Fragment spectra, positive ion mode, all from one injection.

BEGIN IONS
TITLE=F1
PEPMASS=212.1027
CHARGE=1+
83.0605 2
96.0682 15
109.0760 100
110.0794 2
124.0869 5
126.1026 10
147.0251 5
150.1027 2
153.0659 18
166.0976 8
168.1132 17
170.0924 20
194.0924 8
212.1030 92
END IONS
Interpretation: Likely N-Acetyl-3-methylhistidine, CC(=O)NC(Cc1cncn1C)C(=O)O (C9H13N3O3, [M+H]+). It comes off at 0.2 min.
Possible structures for C9H13N3O3 [M+H]+ (probability): N-Acetyl-3-methylhistidine, CC(=O)NC(Cc1cncn1C)C(=O)O: 0.71; N-Acetyl-1-methyl-histidine, CC(=O)NC(Cc1cn(C)cn1)C(=O)O: 0.07; something else: 0.22
Annotated peaks: 109.0760 C6H9N2+ (loss of C3H5NO3); 124.0869 C6H10N3+ (loss of C3H4O3); 126.1026 C6H12N3+ (loss of C3H2O3); 153.0659 C7H9N2O2+ from *C(Cc1cncn1C)C(=O)O; 166.0976 C8H12N3O+ (loss of CH2O2); 168.1132 C8H14N3O+ (loss of CO2); 170.0924 C7H12N3O2+ (loss of C2H2O); 194.0924 C9H12N3O2+ (loss of H2O); 212.1030 C9H14N3O3+ precursor

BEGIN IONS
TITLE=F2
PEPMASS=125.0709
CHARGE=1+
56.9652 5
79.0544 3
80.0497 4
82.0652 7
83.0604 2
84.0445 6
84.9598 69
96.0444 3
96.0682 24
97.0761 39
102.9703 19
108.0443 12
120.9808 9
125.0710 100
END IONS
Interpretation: C6H9N2O+; most likely C6H8N2O as [M+H]+. No structure assigned. It comes off at 0.2 min.

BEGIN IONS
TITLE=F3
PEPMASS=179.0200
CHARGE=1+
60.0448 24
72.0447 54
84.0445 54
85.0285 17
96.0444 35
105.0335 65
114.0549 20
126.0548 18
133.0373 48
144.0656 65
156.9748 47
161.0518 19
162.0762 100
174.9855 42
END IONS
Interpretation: Small ions: 114.0549 C5H8NO2+, 96.0444 C5H6NO+, 85.0285 C4H5O2+, 84.0445 C4H6NO+, 72.0447 C3H6NO+. Formula: undetermined. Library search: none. It comes off at 0.2 min.

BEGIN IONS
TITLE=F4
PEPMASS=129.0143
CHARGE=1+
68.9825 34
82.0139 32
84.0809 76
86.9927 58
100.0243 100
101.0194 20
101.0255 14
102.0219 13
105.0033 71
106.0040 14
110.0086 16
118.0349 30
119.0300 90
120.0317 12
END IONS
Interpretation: Probably not a sample metabolite as such: magnesium adduct ion, MgC2H5N2O3+. It comes off at 0.2 min.

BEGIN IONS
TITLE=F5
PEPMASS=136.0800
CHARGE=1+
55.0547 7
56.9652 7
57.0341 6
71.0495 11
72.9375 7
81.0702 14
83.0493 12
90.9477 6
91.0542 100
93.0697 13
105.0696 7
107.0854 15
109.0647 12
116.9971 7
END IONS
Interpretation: Formula: undetermined. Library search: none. It comes off at 0.1 min.

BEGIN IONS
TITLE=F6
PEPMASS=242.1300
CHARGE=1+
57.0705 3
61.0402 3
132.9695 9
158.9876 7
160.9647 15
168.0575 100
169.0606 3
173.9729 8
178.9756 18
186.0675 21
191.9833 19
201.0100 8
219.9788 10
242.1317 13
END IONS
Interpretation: [M+H]+ of C13H20ClNO; probably threo-Dihydrobupropion, CC(NC(C)(C)C)C(O)c1cccc(Cl)c1 or a near isomer. Class: Benzene and substituted derivatives. It comes off at 0.1 min.
Possible structures for C13H20ClNO [M+H]+ (probability): threo-Dihydrobupropion, CC(NC(C)(C)C)C(O)c1cccc(Cl)c1: 0.37; something else: 0.63
Annotated peaks: 168.0575 C9H11ClN+ (loss of C4H10O); 186.0675 C9H13ClNO+ (loss of C4H8); 242.1317 C13H21ClNO+ precursor

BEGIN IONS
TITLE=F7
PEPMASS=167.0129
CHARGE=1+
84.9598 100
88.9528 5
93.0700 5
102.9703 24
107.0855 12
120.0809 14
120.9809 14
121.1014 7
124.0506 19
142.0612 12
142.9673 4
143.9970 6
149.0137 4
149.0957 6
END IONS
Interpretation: Likely inorganic or metal-containing ion. This scan alone may not settle the call. It comes off at 0.2 min.

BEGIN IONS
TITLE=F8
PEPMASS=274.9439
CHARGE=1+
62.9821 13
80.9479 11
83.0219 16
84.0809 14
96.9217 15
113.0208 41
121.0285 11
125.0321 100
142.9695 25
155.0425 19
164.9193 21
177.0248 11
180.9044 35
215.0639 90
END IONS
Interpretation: Formula: undetermined. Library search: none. It comes off at 0.2 min.

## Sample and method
Sample origin: Homo sapiens
Mass spectrometer: Q Exactive
Study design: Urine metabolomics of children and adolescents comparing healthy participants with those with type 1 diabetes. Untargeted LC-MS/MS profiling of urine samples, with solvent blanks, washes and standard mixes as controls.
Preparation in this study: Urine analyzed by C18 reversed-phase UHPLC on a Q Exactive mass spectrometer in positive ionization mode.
Material: urine
Method: C18 RP-UHPLC positive mode, Q Exactive
Clinical group: healthy
Study: SEED Grants - - Urine
Tags: GNPS, Urine, SEED Grants, Metabolomics
